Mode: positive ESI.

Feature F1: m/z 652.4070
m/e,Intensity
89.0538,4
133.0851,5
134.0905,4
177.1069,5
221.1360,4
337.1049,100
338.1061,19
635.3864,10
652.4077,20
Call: Best ion formula, uncertain: C28H62NO15+. It comes off at 161 s.

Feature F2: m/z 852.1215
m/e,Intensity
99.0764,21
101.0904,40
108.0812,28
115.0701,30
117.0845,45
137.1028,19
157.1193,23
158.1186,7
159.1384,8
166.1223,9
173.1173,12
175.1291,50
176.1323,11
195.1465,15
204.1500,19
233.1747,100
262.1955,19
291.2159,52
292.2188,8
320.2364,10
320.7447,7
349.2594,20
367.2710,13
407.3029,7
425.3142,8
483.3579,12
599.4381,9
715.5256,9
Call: Fragments with one fitting formula: 158.1186 C8H16NO2+, 108.0812 C7H10N+. It comes off at 400 s.

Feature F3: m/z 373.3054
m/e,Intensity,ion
120.0647,4,
149.0523,5,
215.1716,4,
254.2479,100,C16H32NO+
255.2503,14,
311.2819,3,
371.2736,4,
373.3061,93,C20H41N2O4+ (precursor)
Call: Likely CCCCCCCCCCCCCC(=O)NCCN(CCO)CC(=O)O or a close isomer (C20H40N2O4, [M+H]+). A better scan would help confirm this. Estimated probability 0.76. It comes off at 237 s.
Candidates for C20H40N2O4 [M+H]+, with the chance of each: CCCCCCCCCCCCCC(=O)NCCN(CCO)CC(=O)O: 0.76; none of these: 0.24

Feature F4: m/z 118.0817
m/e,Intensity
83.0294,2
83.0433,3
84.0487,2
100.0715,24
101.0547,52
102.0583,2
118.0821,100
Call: Precursor loses NH3 to 101.0547, H2O to 100.0715. It comes off at 14 s.

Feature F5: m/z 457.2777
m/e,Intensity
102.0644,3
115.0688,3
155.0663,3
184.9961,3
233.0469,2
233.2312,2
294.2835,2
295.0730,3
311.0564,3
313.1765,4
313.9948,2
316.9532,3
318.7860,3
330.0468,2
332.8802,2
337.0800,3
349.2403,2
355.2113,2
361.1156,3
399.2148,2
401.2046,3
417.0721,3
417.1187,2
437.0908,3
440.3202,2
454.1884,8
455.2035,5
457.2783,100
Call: Best ion formula, uncertain: C22H42NaO8+. This ion alone may not settle the call. It comes off at 270 s.

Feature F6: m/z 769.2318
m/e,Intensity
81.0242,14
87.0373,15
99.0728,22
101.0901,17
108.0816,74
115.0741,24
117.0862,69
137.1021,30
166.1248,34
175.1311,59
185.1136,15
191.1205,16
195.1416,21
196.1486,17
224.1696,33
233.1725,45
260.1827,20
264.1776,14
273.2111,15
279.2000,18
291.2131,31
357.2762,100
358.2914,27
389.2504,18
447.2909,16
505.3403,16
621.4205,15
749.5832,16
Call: Fragments with one fitting formula: 108.0816 C7H10N+. It comes off at 348 s.

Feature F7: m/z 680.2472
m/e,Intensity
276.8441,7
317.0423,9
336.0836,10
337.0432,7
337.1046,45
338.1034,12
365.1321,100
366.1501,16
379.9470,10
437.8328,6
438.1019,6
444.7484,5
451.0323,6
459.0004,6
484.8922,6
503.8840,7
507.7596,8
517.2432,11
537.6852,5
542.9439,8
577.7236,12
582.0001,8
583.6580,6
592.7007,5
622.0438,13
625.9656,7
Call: Formula candidates: C39H38NO10+, score 0.19. It comes off at 65 s.

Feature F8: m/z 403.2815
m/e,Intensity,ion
99.0724,4,
105.0338,4,
149.0615,7,
163.0688,10,
183.1004,6,C10H15O3+
193.0757,4,
211.0862,4,
226.2147,100,C14H28NO+
227.2143,16,
233.0883,4,
247.1521,4,
261.1093,4,
267.0484,3,
270.2441,12,C16H32NO2+
283.0266,4,
283.1277,3,
295.1601,4,
304.0829,4,
318.2143,6,
321.0668,4,
337.0994,7,
344.1551,5,
358.9897,4,
362.1248,4,
370.7156,4,
371.1242,4,
387.0509,4,
400.7794,6,
Call: Tentatively CCCCCCCCCCCC(=O)NCCN(CCOCC(=O)O)CC(=O)O or a related isomer (C20H38N2O6, [M+H]+). Estimated probability 0.54. It comes off at 214 s.
Candidates for C20H38N2O6 [M+H]+, with the chance of each: CCCCCCCCCCCC(=O)NCCN(CCOCC(=O)O)CC(=O)O: 0.54; none of these: 0.46

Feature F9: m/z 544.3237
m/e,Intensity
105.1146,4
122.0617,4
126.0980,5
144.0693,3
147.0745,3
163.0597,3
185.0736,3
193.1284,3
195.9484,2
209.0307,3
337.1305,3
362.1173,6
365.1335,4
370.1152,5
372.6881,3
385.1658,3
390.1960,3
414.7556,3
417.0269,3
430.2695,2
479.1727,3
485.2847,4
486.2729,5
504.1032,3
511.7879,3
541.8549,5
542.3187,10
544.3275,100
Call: Fragments with one fitting formula: 147.0745 C5H11N2O3+, 105.1146 C3H13N4+. It comes off at 267 s.

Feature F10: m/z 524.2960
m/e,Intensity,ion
86.0932,5,
124.9960,4,
184.0710,100,C5H15NO4P+
185.0742,4,
339.2882,41,C21H39O3+
340.2955,13,
522.3527,32,
Call: C24H47NO9P+; most likely C24H46NO9P as [M+H]+. No structure assigned. Estimated probability 0.88. It comes off at 264 s.

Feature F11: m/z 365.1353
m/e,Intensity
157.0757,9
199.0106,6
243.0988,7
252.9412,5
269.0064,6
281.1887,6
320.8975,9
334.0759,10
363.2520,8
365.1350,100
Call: Best ion formula, uncertain: C20H22NaO5+. This ion alone may not settle the call. It comes off at 135 s.

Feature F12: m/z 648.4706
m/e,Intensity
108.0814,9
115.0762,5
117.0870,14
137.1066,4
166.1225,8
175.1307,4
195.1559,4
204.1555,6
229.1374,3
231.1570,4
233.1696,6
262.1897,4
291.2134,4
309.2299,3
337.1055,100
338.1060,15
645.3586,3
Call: Fragments with one fitting formula: 115.0762 C6H11O2+, 108.0814 C7H10N+. It comes off at 340 s.

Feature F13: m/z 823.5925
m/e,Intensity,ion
87.0351,12,
99.0737,27,
108.0788,30,C7H10N+
115.0697,13,
116.0743,16,
117.0849,45,
137.1070,15,
157.1177,25,
166.1260,37,
175.1308,100,C9H19O3+
176.1357,15,
195.1461,17,
204.1487,24,
206.1387,13,C9H20NO4+
214.1255,13,
215.1494,15,
217.1769,12,C12H25O3+
224.1711,13,
233.1718,41,C12H25O4+
291.2097,26,
291.7195,15,
299.0591,14,
349.2494,15,
373.0966,14,
407.3108,13,
541.3956,12,
715.5127,15,
737.5131,18,
Call: Tentatively the lipid PC 38:6 (C46H80NO8P, [M+NH4]+). This ion alone may not settle the call. Estimated probability 0.67. It comes off at 383 s.

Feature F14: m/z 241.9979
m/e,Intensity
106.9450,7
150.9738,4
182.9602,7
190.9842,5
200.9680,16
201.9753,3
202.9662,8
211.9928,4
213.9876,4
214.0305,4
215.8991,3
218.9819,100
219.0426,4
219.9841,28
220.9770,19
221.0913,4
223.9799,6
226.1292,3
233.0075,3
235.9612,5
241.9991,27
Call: Likely inorganic or metal-containing ion. Estimated probability 0.80. It comes off at 12 s.

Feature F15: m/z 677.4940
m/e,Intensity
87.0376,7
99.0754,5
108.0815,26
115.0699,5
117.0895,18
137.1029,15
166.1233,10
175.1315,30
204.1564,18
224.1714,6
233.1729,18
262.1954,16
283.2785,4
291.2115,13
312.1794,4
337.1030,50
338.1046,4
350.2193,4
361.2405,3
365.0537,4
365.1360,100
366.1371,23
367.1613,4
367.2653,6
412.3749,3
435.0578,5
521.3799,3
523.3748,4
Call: Fragments with one fitting formula: 166.1233 C10H16NO+, 108.0815 C7H10N+. It comes off at 346 s.

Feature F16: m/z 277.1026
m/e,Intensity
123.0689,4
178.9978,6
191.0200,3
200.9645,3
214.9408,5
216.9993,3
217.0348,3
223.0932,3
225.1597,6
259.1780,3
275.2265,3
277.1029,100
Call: Ion formula C13H18NaO5+; adduct and structure open. This ion alone may not settle the call. It comes off at 182 s.

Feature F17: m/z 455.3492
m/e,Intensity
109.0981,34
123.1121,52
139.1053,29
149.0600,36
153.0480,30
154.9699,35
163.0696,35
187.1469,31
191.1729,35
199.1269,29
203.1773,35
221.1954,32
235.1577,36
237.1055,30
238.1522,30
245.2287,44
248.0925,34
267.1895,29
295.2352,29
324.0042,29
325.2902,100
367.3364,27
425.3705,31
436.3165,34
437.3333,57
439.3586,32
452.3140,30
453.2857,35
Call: Best ion formula, uncertain: C30H47O3+. Some main peaks are unassigned, so the spectrum may be mixed. It comes off at 311 s.

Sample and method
Sample origin: Homo sapiens
Instrument: maXis
Material: feces
Clinical group: healthy
Project: DrugMetabolism
